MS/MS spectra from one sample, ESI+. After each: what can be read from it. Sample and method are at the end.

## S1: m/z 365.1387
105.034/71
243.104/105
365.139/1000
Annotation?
The ion is C20H22NaO5+. This scan alone may not settle the call. (p = 0.91). RT 11.3 min.
Fragment ions: 105.034 = C7H5O+; 243.104 = C15H15O3+; 365.139 = C20H22NaO5+ (precursor)

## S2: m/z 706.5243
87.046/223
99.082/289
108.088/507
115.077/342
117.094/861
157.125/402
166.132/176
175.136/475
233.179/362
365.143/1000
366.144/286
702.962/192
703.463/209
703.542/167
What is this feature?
Best ion formula, uncertain: C41H73NO6P+. This ion alone may not settle the call. RT 9.2 min.

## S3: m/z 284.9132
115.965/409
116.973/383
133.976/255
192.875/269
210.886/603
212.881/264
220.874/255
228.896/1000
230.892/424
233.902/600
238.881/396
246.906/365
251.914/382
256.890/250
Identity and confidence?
Reads as inorganic or metal-containing ion. (p = 0.80). RT 11.1 min.

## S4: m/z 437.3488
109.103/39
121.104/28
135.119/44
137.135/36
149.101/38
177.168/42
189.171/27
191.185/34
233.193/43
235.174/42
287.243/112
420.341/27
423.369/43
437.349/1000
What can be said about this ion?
Fragments with one fitting formula: 137.135 C10H17+. RT 8.9 min.

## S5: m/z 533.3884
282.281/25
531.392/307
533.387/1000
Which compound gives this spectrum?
Best ion formula, uncertain: C30H54NaO6+. This ion alone may not settle the call. RT 9.5 min.

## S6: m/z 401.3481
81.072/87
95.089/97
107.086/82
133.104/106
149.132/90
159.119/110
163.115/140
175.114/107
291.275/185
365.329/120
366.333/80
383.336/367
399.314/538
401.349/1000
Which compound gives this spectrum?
Precursor loses H2O to 383.336, 2 H2O to 365.329. RT 8.9 min.

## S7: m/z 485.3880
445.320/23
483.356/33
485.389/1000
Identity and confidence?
Best ion formula, uncertain: C30H52NaO3+. What was isolated is the M+2 isotope of that ion. RT 8.8 min.

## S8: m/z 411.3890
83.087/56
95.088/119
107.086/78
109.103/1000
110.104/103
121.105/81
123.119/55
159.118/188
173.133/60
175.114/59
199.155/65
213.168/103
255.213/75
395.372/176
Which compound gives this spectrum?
Likely formula C26H50O3 ([M+H]+, ion C26H51O3+). This scan alone may not settle the call. (p = 0.82). RT 9.2 min.
Fragment ions: 83.087 = C6H11+; 107.086 = C8H11+; 109.103 = C8H13+; 159.118 = C12H15+; 173.133 = C13H17+

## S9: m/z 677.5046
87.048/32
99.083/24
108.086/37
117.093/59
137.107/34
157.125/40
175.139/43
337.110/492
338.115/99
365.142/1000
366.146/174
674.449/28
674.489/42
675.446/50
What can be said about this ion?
Best ion formula, uncertain: C37H70N2NaO7+. This scan alone may not settle the call. RT 9.0 min.

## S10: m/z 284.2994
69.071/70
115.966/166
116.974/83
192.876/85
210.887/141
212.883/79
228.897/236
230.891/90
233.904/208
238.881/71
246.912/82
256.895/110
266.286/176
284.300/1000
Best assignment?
Reads as inorganic or metal-containing ion. This scan alone may not settle the call. (p = 0.75). RT 9.3 min.

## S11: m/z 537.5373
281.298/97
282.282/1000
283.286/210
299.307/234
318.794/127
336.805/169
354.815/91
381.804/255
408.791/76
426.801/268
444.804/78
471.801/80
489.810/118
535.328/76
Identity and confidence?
Tentatively N-[2-(hexadecanoylamino)ethyl]hexadecanamide, CCCCCCCCCCCCCCCC(=O)NCCNC(=O)CCCCCCCCCCCCCCC or a related isomer (C34H68N2O2, [M+H]+). Class: Fatty Acyls. (p = 0.65). RT 11.3 min.
Chance of each structure for C34H68N2O2 [M+H]+: 65% N-[2-(hexadecanoylamino)ethyl]hexadecanamide, CCCCCCCCCCCCCCCC(=O)NCCNC(=O)CCCCCCCCCCCCCCC; 35% not listed
Fragment ions: 281.298 = C18H37N2+; 282.282 = C18H36NO+; 299.307 = C18H39N2O+

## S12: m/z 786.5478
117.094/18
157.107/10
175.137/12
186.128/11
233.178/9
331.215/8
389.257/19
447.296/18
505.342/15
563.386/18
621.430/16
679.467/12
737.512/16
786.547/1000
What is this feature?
A weak lead: PC O-36:6, C44H78NO7P, [M+Na]+. This ion alone may not settle the call. (p = 0.65). RT 9.6 min.

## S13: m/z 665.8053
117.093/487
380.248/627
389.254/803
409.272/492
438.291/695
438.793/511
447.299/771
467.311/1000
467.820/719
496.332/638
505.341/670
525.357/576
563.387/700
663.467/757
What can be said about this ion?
Fragments with one fitting formula: 117.093 C6H13O2+. RT 11.1 min.

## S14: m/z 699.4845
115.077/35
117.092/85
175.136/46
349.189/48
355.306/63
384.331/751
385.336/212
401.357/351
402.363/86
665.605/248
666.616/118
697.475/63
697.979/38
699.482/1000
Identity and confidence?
Best ion formula, uncertain: C38H69NO8P+. What was isolated is the M+1 isotope of that ion. RT 9.1 min.

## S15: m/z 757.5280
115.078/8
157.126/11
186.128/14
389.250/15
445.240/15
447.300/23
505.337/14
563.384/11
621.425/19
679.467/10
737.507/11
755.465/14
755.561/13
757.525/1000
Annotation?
Best ion formula, uncertain: C42H75N2NaO6P+. This ion alone may not settle the call. (p = 0.86). RT 9.4 min.
Fragment ions: 186.128 = C13H16N+; 445.240 = C19H39N2NaO6P+; 757.525 = C42H75N2NaO6P+ (precursor)

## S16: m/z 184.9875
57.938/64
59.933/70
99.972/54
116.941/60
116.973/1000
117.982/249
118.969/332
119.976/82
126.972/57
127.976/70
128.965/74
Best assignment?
Reads as inorganic or metal-containing ion. (p = 0.80). RT 11.3 min.

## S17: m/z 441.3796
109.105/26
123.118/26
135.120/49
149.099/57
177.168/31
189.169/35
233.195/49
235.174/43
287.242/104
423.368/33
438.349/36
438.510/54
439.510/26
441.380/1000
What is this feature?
Precursor loses H2O to 423.368. Fragments with one fitting formula: 123.118 C9H15+. RT 8.9 min.

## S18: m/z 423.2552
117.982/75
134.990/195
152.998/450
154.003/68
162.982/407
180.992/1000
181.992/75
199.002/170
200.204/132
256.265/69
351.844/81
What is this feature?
Best ion formula, uncertain: C20H40O7P+. This scan alone may not settle the call. Much of the strong signal is not assigned to this ion. RT 10.8 min.

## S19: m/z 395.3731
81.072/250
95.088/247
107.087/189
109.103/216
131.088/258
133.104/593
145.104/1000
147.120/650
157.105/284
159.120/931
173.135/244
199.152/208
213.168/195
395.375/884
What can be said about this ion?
Fragments with one fitting formula: 109.103 C8H13+, 107.087 C8H11+, 95.088 C7H11+, 81.072 C6H9+. RT 9.2 min.

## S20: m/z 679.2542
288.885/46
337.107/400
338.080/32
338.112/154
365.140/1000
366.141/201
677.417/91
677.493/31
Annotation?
Candidate ion formulas, none certain: C40H39O10+ (79% of fragment height). RT 10.6 min.

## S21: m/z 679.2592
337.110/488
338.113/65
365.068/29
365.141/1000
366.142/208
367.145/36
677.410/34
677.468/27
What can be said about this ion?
Candidate ion formulas, none certain: C33H43O15+ (86% of fragment height); C31H44NaO15+ (86% of fragment height). RT 9.7 min.

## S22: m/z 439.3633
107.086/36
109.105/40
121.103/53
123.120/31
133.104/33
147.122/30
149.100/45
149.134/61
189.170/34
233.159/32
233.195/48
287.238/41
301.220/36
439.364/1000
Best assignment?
Fragments with one fitting formula: 149.134 C11H17+, 121.103 C9H13+, 107.086 C8H11+. RT 9.1 min.

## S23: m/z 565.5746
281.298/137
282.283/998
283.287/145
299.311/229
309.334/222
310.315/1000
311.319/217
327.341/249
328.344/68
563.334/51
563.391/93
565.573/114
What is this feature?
The ion is C36H73N2O2+. This scan alone may not settle the call. RT 9.5 min.

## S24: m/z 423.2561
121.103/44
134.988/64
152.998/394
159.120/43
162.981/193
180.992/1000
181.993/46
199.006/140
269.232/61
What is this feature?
Likely formula C20H39O7P ([M+H]+, ion C20H40O7P+). This scan alone may not settle the call. (p = 0.81). RT 10.3 min.
Chance of each structure for C20H39O7P [M+H]+: 30% dibutyl 2-dibutoxyphosphorylbutanedioate, CCCCOC(=O)CC(C(=O)OCCCC)P(=O)(OCCCC)OCCCC; 11% (1,4-dioctoxy-1,4-dioxobutan-2-yl)phosphonic acid, CCCCCCCCOC(=O)CC(C(=O)OCCCCCCCC)P(=O)(O)O; 59% not listed
Fragment ions: 162.981 = C4H4O5P+; 180.992 = C4H6O6P+

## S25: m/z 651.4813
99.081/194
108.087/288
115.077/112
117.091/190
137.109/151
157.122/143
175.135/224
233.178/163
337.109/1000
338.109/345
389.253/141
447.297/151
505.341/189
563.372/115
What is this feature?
Fragments with one fitting formula: 137.109 C8H13N2+. RT 11.2 min.

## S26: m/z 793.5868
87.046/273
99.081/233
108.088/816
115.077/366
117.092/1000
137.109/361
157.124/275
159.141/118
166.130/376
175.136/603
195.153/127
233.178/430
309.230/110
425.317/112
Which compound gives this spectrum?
Fragments with one fitting formula: 137.109 C8H13N2+, 115.077 C6H11O2+, 87.046 C4H7O2+. RT 9.8 min.

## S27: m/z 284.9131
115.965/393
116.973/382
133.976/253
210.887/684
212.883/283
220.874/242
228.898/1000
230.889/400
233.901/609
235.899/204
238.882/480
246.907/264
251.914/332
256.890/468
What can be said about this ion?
Reads as inorganic or metal-containing ion. (p = 0.80). RT 10.6 min.

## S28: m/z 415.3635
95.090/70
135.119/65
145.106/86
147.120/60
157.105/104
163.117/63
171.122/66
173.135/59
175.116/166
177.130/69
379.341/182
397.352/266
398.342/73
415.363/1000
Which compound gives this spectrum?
Precursor loses H2O to 397.352, 2 H2O to 379.341. Fragments with one fitting formula: 135.119 C10H15+. RT 9.1 min.

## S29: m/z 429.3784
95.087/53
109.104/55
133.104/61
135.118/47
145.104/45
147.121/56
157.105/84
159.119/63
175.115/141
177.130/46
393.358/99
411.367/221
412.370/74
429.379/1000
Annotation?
The ion is C29H49O2+. This scan alone may not settle the call. RT 9.4 min.

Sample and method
Species: Homo sapiens
Instrument: maXis
Preparation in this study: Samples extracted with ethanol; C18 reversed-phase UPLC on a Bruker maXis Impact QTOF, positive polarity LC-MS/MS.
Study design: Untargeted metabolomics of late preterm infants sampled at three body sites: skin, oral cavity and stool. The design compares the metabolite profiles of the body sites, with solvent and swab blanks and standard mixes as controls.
Sample metadata: material: skin swab; clinical group: healthy late preterm infant; method: C18 RP-UPLC maXis Impact positive mode
Tags: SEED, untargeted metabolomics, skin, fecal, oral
